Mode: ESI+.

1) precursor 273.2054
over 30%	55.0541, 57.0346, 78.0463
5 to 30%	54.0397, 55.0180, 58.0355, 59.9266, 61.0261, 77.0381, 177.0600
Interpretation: Small ions: 57.0346 C3H5O+, 55.0541 C4H7+, 55.0180 C3H3O+. Ranked ion formulas (unconfirmed): C15H29O4+ (62% of fragment height). Observed at 1.8 min.

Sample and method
Species: Antarctic bacteria
MS platform: Agilent QTOF
Treatment: lipopolysaccharide (LPS)
Dataset: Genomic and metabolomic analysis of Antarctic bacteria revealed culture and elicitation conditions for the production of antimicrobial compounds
